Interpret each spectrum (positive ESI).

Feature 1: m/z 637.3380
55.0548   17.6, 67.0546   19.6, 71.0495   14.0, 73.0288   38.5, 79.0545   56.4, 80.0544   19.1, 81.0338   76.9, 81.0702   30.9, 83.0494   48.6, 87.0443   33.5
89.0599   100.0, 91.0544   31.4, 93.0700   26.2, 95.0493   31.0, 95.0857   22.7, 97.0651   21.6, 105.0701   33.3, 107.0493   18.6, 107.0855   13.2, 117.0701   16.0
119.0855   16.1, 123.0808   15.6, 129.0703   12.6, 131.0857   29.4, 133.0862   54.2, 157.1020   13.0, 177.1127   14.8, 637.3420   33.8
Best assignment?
Ranked ion formulas (unconfirmed): C37H49O9+, score 0.55. If right, neutral C37H48O9, [M+H]+. Under C37H49O9+: assigned ions: 157.1020 C12H13+, 131.0857 C10H11+, 129.0703 C10H9+, 123.0808 C8H11O+, 119.0855 C9H11+, 117.0701 C9H9+, 107.0855 C8H11+, 107.0493 C7H7O+, 105.0701 C8H9+, 97.0651 C6H9O+, 95.0857 C7H11+, 95.0493 C6H7O+, 93.0700 C7H9+, 91.0544 C7H7+, 87.0443 C4H7O2+, 83.0494 C5H7O+, 81.0702 C6H9+, 81.0338 C5H5O+, 79.0545 C6H7+, 73.0288 C3H5O2+, 71.0495 C4H7O+, 67.0546 C5H7+, 55.0548 C4H7+. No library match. Elutes at 4.7 min.

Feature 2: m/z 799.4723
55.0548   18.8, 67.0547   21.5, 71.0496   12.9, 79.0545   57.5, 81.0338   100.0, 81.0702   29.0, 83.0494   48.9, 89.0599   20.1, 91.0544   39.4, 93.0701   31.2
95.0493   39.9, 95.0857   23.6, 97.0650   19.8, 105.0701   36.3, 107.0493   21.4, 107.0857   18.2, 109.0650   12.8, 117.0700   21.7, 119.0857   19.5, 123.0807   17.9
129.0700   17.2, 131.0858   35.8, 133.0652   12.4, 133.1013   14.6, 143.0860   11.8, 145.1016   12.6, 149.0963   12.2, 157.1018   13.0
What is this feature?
Low-mass fragments fit 157.1018 C12H13+, 149.0963 C10H13O+, 145.1016 C11H13+, 143.0860 C11H11+, 131.0858 C10H11+, 129.0700 C10H9+, 123.0807 C8H11O+, 119.0857 C9H11+, 117.0700 C9H9+, 109.0650 C7H9O+, 107.0857 C8H11+, 107.0493 C7H7O+, 105.0701 C8H9+, 97.0650 C6H9O+, 95.0857 C7H11+, 95.0493 C6H7O+, 93.0701 C7H9+, 91.0544 C7H7+, 89.0599 C4H9O2+, 83.0494 C5H7O+, 81.0702 C6H9+, 81.0338 C5H5O+, 79.0545 C6H7+, 71.0496 C4H7O+, 67.0547 C5H7+, 55.0548 C4H7+. No formula scored well. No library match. Elutes at 4.7 min.

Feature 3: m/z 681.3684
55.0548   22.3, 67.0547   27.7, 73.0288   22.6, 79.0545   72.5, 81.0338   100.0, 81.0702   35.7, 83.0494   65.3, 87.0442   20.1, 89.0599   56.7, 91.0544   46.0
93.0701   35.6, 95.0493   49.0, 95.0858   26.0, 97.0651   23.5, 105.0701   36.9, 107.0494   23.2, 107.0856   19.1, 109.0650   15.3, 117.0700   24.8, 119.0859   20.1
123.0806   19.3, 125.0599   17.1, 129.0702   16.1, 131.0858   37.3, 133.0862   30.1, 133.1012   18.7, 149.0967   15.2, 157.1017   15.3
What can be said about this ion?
Ranked ion formulas (unconfirmed): C32H57O15+, score 0.78. If right, neutral C32H56O15, [M+H]+. Under C32H57O15+: fragments: 157.1017 C12H13+, 149.0967 C10H13O+, 131.0858 C10H11+, 129.0702 C10H9+, 125.0599 C7H9O2+, 123.0806 C8H11O+, 119.0859 C9H11+, 117.0700 C9H9+, 109.0650 C7H9O+, 107.0856 C8H11+, 107.0494 C7H7O+, 105.0701 C8H9+, 97.0651 C6H9O+, 95.0858 C7H11+, 95.0493 C6H7O+, 93.0701 C7H9+, 91.0544 C7H7+, 89.0599 C4H9O2+, 87.0442 C4H7O2+, 83.0494 C5H7O+, 81.0702 C6H9+, 81.0338 C5H5O+, 79.0545 C6H7+, 73.0288 C3H5O2+, 67.0547 C5H7+, 55.0548 C4H7+. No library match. Elutes at 4.7 min.

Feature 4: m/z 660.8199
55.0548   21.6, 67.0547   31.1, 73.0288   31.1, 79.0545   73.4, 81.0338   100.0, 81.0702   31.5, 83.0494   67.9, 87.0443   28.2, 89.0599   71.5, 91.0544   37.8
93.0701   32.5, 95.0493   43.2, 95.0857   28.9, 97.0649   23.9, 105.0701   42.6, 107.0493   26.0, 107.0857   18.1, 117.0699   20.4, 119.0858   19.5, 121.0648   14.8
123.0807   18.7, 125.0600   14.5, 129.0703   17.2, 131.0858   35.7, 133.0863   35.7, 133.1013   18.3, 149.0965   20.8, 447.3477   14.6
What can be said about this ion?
Low-mass fragments fit 149.0965 C10H13O+, 131.0858 C10H11+, 129.0703 C10H9+, 125.0600 C7H9O2+, 123.0807 C8H11O+, 119.0858 C9H11+, 117.0699 C9H9+, 107.0857 C8H11+, 107.0493 C7H7O+, 105.0701 C8H9+, 97.0649 C6H9O+, 95.0857 C7H11+, 95.0493 C6H7O+, 93.0701 C7H9+, 91.0544 C7H7+, 89.0599 C4H9O2+, 87.0443 C4H7O2+, 83.0494 C5H7O+, 81.0702 C6H9+, 81.0338 C5H5O+, 79.0545 C6H7+, 73.0288 C3H5O2+, 67.0547 C5H7+, 55.0548 C4H7+. No formula scored well. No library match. Elutes at 4.7 min.

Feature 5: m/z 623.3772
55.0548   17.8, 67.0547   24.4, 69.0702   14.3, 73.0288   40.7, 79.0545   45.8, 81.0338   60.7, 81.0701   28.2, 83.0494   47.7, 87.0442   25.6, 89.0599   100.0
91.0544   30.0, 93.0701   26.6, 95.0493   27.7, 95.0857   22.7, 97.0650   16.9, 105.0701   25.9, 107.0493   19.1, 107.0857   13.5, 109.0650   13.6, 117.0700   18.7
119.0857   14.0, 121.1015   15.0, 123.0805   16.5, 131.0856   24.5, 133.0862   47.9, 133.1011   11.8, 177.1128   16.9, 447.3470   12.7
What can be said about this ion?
Mass differences fit C6H8O6 to 447.3470. Low-mass fragments fit 131.0856 C10H11+, 121.1015 C9H13+, 119.0857 C9H11+, 117.0700 C9H9+, 109.0650 C7H9O+, 107.0857 C8H11+, 107.0493 C7H7O+, 105.0701 C8H9+, 97.0650 C6H9O+, 95.0857 C7H11+, 95.0493 C6H7O+, 93.0701 C7H9+, 91.0544 C7H7+, 89.0599 C4H9O2+, 87.0442 C4H7O2+, 83.0494 C5H7O+, 81.0701 C6H9+, 81.0338 C5H5O+, 79.0545 C6H7+, 73.0288 C3H5O2+, 69.0702 C5H9+, 67.0547 C5H7+, 55.0548 C4H7+. Ranked ion formulas (unconfirmed): C34H55O10+, score 0.25. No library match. Elutes at 4.7 min.

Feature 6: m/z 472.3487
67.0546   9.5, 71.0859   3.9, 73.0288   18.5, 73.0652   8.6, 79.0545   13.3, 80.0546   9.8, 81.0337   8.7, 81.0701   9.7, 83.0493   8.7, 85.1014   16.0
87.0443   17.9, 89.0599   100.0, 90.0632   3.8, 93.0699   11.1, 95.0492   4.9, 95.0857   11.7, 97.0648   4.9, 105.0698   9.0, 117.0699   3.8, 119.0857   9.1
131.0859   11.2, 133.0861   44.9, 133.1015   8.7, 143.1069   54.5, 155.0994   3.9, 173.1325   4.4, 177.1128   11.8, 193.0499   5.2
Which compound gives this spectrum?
Low-mass fragments fit 143.1069 C8H15O2+, 131.0859 C10H11+, 119.0857 C9H11+, 105.0698 C8H9+, 95.0857 C7H11+, 93.0699 C7H9+, 89.0599 C4H9O2+, 87.0443 C4H7O2+, 85.1014 C6H13+, 83.0493 C5H7O+, 81.0701 C6H9+, 81.0337 C5H5O+, 79.0545 C6H7+, 73.0652 C4H9O+, 73.0288 C3H5O2+, 67.0546 C5H7+. No formula scored well. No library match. Elutes at 4.7 min.

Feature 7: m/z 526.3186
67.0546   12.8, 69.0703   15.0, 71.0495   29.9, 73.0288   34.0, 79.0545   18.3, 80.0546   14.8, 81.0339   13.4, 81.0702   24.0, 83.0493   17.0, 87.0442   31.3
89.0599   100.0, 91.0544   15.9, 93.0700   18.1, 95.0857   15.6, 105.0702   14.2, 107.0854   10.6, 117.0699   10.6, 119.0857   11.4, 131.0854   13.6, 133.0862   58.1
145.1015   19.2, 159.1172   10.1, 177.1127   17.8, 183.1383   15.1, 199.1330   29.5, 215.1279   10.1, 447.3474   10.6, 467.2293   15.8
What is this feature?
Low-mass fragments fit 159.1172 C12H15+, 145.1015 C11H13+, 131.0854 C10H11+, 119.0857 C9H11+, 117.0699 C9H9+, 107.0854 C8H11+, 105.0702 C8H9+, 95.0857 C7H11+, 93.0700 C7H9+, 91.0544 C7H7+, 89.0599 C4H9O2+, 87.0442 C4H7O2+, 83.0493 C5H7O+, 81.0702 C6H9+, 81.0339 C5H5O+, 79.0545 C6H7+, 73.0288 C3H5O2+, 71.0495 C4H7O+, 69.0703 C5H9+, 67.0546 C5H7+. Ranked ion formulas (unconfirmed): C28H48NO6S+, score 0.37. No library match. Elutes at 4.8 min.

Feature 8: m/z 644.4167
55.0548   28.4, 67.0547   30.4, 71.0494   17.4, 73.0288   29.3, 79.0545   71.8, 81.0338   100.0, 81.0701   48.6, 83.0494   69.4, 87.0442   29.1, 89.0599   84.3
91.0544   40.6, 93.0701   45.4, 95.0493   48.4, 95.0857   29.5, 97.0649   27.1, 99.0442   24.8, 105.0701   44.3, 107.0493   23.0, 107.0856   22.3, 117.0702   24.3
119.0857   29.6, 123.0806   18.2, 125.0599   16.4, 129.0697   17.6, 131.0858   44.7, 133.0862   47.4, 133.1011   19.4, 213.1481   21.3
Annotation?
Ranked ion formulas (unconfirmed): C37H58NO8+, score 0.63. Under C37H58NO8+: fragment formulas: 213.1481 C12H21O3+, 131.0858 C10H11+, 129.0697 C10H9+, 125.0599 C7H9O2+, 123.0806 C8H11O+, 119.0857 C9H11+, 117.0702 C9H9+, 107.0856 C8H11+, 107.0493 C7H7O+, 105.0701 C8H9+, 99.0442 C5H7O2+, 97.0649 C6H9O+, 95.0857 C7H11+, 95.0493 C6H7O+, 93.0701 C7H9+, 91.0544 C7H7+, 87.0442 C4H7O2+, 83.0494 C5H7O+, 81.0701 C6H9+, 81.0338 C5H5O+, 79.0545 C6H7+, 73.0288 C3H5O2+, 71.0494 C4H7O+, 67.0547 C5H7+, 55.0548 C4H7+. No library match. Elutes at 4.8 min.

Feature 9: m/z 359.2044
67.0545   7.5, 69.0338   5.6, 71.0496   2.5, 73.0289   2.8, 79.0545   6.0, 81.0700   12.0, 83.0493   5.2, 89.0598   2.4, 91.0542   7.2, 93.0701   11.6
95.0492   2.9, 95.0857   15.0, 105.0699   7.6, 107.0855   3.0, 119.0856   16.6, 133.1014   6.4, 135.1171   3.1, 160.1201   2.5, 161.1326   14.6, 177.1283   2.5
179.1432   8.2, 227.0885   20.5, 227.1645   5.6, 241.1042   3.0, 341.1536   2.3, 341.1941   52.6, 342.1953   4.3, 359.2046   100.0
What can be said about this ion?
Mass differences fit H2O to 341.1941. Ranked ion formulas (unconfirmed): C16H32NaO7+, score 0.75; C22H31O2S+, score 0.14. If right, neutral C16H32O7, [M+Na]+. Under C16H32NaO7+: main product ions: 341.1941 C16H30NaO6+, 241.1042 C10H18NaO5+, 227.1645 C13H23O3+, 227.0885 C9H16NaO5+, 179.1432 C12H19O+, 177.1283 C12H17O+, 161.1326 C12H17+, 135.1171 C10H15+, 119.0856 C9H11+, 107.0855 C8H11+, 105.0699 C8H9+, 95.0857 C7H11+, 95.0492 C6H7O+, 93.0701 C7H9+, 91.0542 C7H7+, 89.0598 C4H9O2+, 83.0493 C5H7O+, 81.0700 C6H9+, 79.0545 C6H7+, 73.0289 C3H5O2+, 71.0496 C4H7O+, 69.0338 C4H5O+, 67.0545 C5H7+. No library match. Elutes at 4.8 min.

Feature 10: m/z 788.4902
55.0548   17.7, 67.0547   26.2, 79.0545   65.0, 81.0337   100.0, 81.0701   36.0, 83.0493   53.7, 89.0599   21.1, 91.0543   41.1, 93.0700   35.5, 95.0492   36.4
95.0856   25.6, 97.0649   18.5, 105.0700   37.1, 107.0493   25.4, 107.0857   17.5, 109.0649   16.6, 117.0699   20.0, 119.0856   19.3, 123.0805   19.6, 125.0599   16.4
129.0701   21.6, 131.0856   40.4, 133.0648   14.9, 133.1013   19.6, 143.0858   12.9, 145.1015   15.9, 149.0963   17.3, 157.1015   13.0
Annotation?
Low-mass fragments fit 157.1015 C12H13+, 149.0963 C10H13O+, 145.1015 C11H13+, 143.0858 C11H11+, 131.0856 C10H11+, 129.0701 C10H9+, 125.0599 C7H9O2+, 123.0805 C8H11O+, 119.0856 C9H11+, 117.0699 C9H9+, 109.0649 C7H9O+, 107.0857 C8H11+, 107.0493 C7H7O+, 105.0700 C8H9+, 97.0649 C6H9O+, 95.0856 C7H11+, 95.0492 C6H7O+, 93.0700 C7H9+, 91.0543 C7H7+, 89.0599 C4H9O2+, 83.0493 C5H7O+, 81.0701 C6H9+, 81.0337 C5H5O+, 79.0545 C6H7+, 67.0547 C5H7+, 55.0548 C4H7+. No formula scored well. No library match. Elutes at 4.9 min.

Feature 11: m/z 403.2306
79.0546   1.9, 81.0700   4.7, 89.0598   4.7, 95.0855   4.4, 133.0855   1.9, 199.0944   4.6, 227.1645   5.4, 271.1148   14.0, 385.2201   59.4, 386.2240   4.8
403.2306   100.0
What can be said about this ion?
Tentative composition C18H36NaO8+. (p = 0.67). Elutes at 4.9 min.
Peak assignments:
- 81.0700 C6H9+
- 89.0598 C4H9O2+
- 95.0855 C7H11+
- 199.0944 C8H16NaO4+
- 227.1645 C13H23O3+
- 271.1148 C11H20NaO6+
- 385.2201 C18H34NaO7+ (H2O lost)
- 403.2306 C18H36NaO8+ precursor

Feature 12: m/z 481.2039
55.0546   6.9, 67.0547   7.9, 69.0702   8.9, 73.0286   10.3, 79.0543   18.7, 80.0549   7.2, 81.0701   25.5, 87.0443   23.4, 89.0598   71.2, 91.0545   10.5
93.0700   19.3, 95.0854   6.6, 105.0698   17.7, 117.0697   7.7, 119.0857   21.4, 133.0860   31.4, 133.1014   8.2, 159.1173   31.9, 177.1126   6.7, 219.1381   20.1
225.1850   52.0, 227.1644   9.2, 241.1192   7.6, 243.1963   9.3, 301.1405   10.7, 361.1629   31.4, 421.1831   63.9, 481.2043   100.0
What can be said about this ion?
C22H34NaO10+; most likely C22H34O10 as [M+Na]+. No structure assigned. (p = 0.79). Elutes at 4.9 min.
Peak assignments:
- 55.0546 C4H7+
- 67.0547 C5H7+
- 69.0702 C5H9+
- 73.0286 C3H5O2+
- 79.0543 C6H7+
- 81.0701 C6H9+
- 87.0443 C4H7O2+
- 89.0598 C4H9O2+
- 91.0545 C7H7+
- 93.0700 C7H9+
- 95.0854 C7H11+
- 105.0698 C8H9+
- 117.0697 C9H9+
- 119.0857 C9H11+
- 159.1173 C12H15+
- 219.1381 C14H19O2+
- 225.1850 C14H25O2+
- 227.1644 C13H23O3+
- 241.1192 C14H18NaO2+
- 243.1963 C14H27O3+
- 301.1405 C16H22NaO4+
- 361.1629 C18H26NaO6+
- 421.1831 C20H30NaO8+ (C2H4O2 lost)
- 481.2043 C22H34NaO10+ precursor

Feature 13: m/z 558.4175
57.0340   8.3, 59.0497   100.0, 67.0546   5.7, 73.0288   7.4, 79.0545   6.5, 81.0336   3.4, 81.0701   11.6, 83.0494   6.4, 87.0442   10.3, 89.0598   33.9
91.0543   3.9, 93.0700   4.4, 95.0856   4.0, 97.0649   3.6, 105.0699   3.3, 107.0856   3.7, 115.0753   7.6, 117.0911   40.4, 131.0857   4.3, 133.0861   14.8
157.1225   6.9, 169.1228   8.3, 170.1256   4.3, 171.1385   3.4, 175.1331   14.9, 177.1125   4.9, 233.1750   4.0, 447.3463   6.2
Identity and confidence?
Likely PPG (9), CC(O)COC(C)COC(C)COC(C)COC(C)COC(C)COC(C)COC(C)COC(C)CO (C27H56O10, [M+NH4]+). Likely class: Organooxygen compounds. (p = 0.82). Elutes at 4.9 min.
Peak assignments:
- 57.0340 C3H5O+
- 59.0497 C3H7O+
- 67.0546 C5H7+
- 73.0288 C3H5O2+
- 79.0545 C6H7+
- 81.0701 C6H9+
- 83.0494 C5H7O+
- 87.0442 C4H7O2+
- 89.0598 C4H9O2+
- 93.0700 C7H9+
- 115.0753 C6H11O2+
- 117.0911 C6H13O2+
- 131.0857 C10H11+
- 157.1225 C9H17O2+
- 169.1228 C10H17O2+
- 175.1331 C9H19O3+
Ranked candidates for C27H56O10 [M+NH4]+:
- PPG (9), CC(O)COC(C)COC(C)COC(C)COC(C)COC(C)COC(C)COC(C)COC(C)CO: 0.82
- none of these: 0.18

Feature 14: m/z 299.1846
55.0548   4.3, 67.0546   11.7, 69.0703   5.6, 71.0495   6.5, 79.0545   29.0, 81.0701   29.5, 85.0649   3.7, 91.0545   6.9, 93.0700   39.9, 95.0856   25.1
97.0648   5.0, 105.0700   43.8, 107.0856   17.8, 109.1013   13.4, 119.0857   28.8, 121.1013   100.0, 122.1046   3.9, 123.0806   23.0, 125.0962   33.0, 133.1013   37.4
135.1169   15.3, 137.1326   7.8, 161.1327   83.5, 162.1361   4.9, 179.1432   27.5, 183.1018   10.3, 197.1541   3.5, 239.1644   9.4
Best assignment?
C16H27O5+; most likely C16H26O5 as [M+H]+. No structure assigned. (p = 0.75). Elutes at 5.0 min.
Peak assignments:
- 55.0548 C4H7+
- 67.0546 C5H7+
- 69.0703 C5H9+
- 71.0495 C4H7O+
- 79.0545 C6H7+
- 81.0701 C6H9+
- 91.0545 C7H7+
- 93.0700 C7H9+
- 95.0856 C7H11+
- 97.0648 C6H9O+
- 105.0700 C8H9+
- 107.0856 C8H11+
- 109.1013 C8H13+
- 119.0857 C9H11+
- 121.1013 C9H13+
- 123.0806 C8H11O+
- 125.0962 C8H13O+
- 135.1169 C10H15+
- 137.1326 C10H17+
- 161.1327 C12H17+
- 179.1432 C12H19O+
- 183.1018 C10H15O3+
- 239.1644 C14H23O3+ (C2H4O2 lost)

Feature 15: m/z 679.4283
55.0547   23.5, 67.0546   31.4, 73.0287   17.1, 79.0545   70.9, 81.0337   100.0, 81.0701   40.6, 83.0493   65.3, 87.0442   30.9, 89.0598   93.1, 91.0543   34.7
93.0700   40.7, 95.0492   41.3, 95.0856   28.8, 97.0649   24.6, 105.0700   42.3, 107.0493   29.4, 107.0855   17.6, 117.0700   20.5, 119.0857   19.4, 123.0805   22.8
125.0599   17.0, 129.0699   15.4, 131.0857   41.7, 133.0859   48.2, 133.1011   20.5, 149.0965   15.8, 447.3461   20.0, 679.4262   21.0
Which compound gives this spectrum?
Low-mass fragments fit 149.0965 C10H13O+, 131.0857 C10H11+, 129.0699 C10H9+, 125.0599 C7H9O2+, 119.0857 C9H11+, 117.0700 C9H9+, 107.0855 C8H11+, 107.0493 C7H7O+, 105.0700 C8H9+, 97.0649 C6H9O+, 95.0856 C7H11+, 95.0492 C6H7O+, 93.0700 C7H9+, 91.0543 C7H7+, 89.0598 C4H9O2+, 87.0442 C4H7O2+, 83.0493 C5H7O+, 81.0701 C6H9+, 81.0337 C5H5O+, 79.0545 C6H7+, 73.0287 C3H5O2+, 67.0546 C5H7+, 55.0547 C4H7+. Ranked ion formulas (unconfirmed): C34H63O13+, score 0.18. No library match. Elutes at 5.0 min.

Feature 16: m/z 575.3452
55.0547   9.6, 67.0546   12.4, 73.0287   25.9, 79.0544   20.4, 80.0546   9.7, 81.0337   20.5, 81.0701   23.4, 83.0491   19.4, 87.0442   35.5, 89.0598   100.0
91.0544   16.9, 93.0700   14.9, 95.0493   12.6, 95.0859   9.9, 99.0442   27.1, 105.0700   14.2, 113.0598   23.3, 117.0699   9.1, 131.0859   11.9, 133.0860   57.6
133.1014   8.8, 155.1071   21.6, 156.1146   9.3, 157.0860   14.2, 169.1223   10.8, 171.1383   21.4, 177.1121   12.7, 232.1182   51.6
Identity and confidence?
Low-mass fragments fit 171.1383 C10H19O2+, 155.1071 C9H15O2+, 131.0859 C10H11+, 117.0699 C9H9+, 113.0598 C6H9O2+, 105.0700 C8H9+, 99.0442 C5H7O2+, 95.0859 C7H11+, 95.0493 C6H7O+, 93.0700 C7H9+, 91.0544 C7H7+, 89.0598 C4H9O2+, 87.0442 C4H7O2+, 81.0701 C6H9+, 81.0337 C5H5O+, 79.0544 C6H7+, 73.0287 C3H5O2+, 67.0546 C5H7+, 55.0547 C4H7+. No formula scored well. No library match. Elutes at 5.0 min.

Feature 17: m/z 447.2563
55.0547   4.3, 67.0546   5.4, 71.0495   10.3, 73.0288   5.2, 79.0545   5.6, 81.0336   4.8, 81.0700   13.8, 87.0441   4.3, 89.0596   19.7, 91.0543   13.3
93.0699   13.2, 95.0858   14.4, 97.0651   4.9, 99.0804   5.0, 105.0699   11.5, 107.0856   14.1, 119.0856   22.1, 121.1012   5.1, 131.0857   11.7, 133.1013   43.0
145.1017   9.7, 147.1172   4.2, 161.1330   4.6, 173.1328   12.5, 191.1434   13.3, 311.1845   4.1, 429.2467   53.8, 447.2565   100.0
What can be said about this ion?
Mass differences fit H2O to 429.2467. Ranked ion formulas (unconfirmed): C20H40NaO9+, score 0.77. If right, neutral C20H40O9, [M+Na]+. Under C20H40NaO9+: fragments: 429.2467 C20H38NaO8+, 191.1434 C13H19O+, 173.1328 C13H17+, 161.1330 C12H17+, 147.1172 C11H15+, 145.1017 C11H13+, 131.0857 C10H11+, 121.1012 C9H13+, 119.0856 C9H11+, 107.0856 C8H11+, 105.0699 C8H9+, 99.0804 C6H11O+, 97.0651 C6H9O+, 95.0858 C7H11+, 93.0699 C7H9+, 91.0543 C7H7+, 89.0596 C4H9O2+, 87.0441 C4H7O2+, 81.0700 C6H9+, 81.0336 C5H5O+, 79.0545 C6H7+, 73.0288 C3H5O2+, 71.0495 C4H7O+, 67.0546 C5H7+, 55.0547 C4H7+. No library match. Elutes at 5.0 min.

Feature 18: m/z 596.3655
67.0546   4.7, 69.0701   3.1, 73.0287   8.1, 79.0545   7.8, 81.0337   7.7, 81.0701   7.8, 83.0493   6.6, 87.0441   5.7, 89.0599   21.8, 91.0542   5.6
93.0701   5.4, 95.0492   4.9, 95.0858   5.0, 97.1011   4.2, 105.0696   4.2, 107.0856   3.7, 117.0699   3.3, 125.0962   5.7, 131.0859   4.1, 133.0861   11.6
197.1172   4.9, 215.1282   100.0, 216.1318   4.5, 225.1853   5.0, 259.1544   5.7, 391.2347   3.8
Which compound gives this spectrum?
C28H54NO12+; most likely C28H50O12 as [M+NH4]+. No structure assigned. (p = 0.76). Elutes at 5.1 min.
Peak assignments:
- 67.0546 C5H7+
- 73.0287 C3H5O2+
- 79.0545 C6H7+
- 81.0337 C5H5O+
- 81.0701 C6H9+
- 83.0493 C5H7O+
- 87.0441 C4H7O2+
- 89.0599 C4H9O2+
- 91.0542 C7H7+
- 93.0701 C7H9+
- 95.0492 C6H7O+
- 95.0858 C7H11+
- 97.1011 C7H13+
- 105.0696 C8H9+
- 125.0962 C8H13O+
- 131.0859 C10H11+
- 197.1172 C11H17O3+
- 215.1282 C11H19O4+
- 225.1853 C14H25O2+
- 259.1544 C13H23O5+
Ranked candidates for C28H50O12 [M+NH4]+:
- O=C(O)CCCCCCCC(=O)OCCOCCOCCOCCOCCOC(=O)CCCCCCCC(=O)O (in silico): 0.10
- none of these: 0.90

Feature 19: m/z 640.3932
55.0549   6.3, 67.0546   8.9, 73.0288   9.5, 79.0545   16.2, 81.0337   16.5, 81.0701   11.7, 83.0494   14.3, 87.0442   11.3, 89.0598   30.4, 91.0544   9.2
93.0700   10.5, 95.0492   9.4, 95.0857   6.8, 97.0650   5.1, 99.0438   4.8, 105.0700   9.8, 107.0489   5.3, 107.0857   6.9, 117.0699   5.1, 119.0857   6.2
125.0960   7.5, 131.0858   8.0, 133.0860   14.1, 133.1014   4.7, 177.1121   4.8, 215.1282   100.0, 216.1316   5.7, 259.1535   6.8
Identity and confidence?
Low-mass fragments fit 131.0858 C10H11+, 119.0857 C9H11+, 117.0699 C9H9+, 107.0857 C8H11+, 105.0700 C8H9+, 97.0650 C6H9O+, 95.0857 C7H11+, 95.0492 C6H7O+, 93.0700 C7H9+, 91.0544 C7H7+, 89.0598 C4H9O2+, 87.0442 C4H7O2+, 83.0494 C5H7O+, 81.0701 C6H9+, 81.0337 C5H5O+, 79.0545 C6H7+, 73.0288 C3H5O2+, 67.0546 C5H7+, 55.0549 C4H7+. Ranked ion formulas (unconfirmed): C30H58NO13+, score 0.21. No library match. Elutes at 5.1 min.

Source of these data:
Acquired on: Q Exactive
Run type: blank
Method: C18 RP-UHPLC Q Exactive positive
Title: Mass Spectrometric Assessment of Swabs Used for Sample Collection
